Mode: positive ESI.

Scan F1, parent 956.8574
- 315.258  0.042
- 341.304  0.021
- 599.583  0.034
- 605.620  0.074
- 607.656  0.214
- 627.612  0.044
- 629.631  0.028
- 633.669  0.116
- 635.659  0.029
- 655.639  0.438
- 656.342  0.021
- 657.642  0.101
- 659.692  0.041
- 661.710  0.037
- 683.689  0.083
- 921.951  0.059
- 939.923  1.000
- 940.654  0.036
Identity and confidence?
Best ion formula, uncertain: C61H114NO6+. Much of the strong signal is not assigned to this ion. Observed at 71.9 min.

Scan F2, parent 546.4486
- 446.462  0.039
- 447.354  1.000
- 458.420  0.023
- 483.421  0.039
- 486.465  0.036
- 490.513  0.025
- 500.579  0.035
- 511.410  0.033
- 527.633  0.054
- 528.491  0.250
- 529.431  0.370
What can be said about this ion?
Best ion formula, uncertain: C34H60NO4+. Much of the strong signal is not assigned to this ion. Observed at 72.0 min.

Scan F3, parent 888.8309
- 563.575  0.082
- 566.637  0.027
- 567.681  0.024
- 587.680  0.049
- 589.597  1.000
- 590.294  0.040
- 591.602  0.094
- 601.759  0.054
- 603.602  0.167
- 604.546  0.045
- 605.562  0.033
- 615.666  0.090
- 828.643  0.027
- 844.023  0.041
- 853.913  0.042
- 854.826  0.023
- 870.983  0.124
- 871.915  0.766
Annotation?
Best ion formula, uncertain: C57H110NO5+. This scan alone may not settle the call. Observed at 72.0 min.

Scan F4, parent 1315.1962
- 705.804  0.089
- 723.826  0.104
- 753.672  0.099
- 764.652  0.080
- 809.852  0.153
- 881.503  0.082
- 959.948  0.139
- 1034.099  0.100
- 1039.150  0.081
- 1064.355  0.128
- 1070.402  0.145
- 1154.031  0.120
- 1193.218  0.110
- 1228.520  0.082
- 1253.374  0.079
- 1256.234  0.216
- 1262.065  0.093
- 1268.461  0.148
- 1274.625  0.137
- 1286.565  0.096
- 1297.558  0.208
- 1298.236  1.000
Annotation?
Best ion formula, uncertain: C90H156NO4+. Another ion of the same compound would help confirm this. Observed at 72.0 min.

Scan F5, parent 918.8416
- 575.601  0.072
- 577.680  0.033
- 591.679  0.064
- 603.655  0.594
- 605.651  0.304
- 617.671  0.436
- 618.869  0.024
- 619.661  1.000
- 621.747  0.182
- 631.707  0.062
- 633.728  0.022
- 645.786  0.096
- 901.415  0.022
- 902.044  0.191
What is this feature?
Best ion formula, uncertain: C58H112NO6+. Observed at 71.9 min.

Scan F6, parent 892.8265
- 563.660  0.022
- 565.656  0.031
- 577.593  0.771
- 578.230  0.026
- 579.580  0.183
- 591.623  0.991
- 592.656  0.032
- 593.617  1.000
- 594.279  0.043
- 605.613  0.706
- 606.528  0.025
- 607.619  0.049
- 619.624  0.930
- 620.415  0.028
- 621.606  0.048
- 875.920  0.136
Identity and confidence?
Best ion formula, uncertain: C56H110NO6+. This scan alone may not settle the call. Observed at 71.9 min.

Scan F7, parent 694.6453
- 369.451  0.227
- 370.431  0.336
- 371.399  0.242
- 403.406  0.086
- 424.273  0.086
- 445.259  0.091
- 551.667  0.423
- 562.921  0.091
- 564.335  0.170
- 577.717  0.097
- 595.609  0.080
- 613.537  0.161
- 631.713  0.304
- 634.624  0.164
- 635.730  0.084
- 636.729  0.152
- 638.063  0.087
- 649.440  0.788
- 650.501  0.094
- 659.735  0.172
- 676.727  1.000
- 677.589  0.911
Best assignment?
Best ion formula, uncertain: C47H84NO2+. This scan alone may not settle the call. Much of the strong signal is not assigned to this ion. Observed at 72.0 min.

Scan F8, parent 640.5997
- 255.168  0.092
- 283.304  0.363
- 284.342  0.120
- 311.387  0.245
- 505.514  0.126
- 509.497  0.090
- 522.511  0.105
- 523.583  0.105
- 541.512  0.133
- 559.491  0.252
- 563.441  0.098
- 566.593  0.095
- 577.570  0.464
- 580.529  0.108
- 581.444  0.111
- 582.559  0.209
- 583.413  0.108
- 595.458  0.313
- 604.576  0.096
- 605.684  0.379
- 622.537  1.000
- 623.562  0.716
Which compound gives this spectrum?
Best ion formula, uncertain: C43H78NO2+. This scan alone may not settle the call. Observed at 71.9 min.

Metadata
Species: Mus musculus
MS platform: LTQ Orbitrap Velos
Study design: Mouse lungs were collected after infection with wild-type H7N9 influenza virus, mutant H7N9 viruses or mock inoculum. Lipidomics was measured at 1, 2, 4 and 7 days post infection to follow the host lipid response over time.
Sample: time: 1 days; method: lipidomics LC-MS/MS positive mode, LTQ Orbitrap Velos; material: lung
Study: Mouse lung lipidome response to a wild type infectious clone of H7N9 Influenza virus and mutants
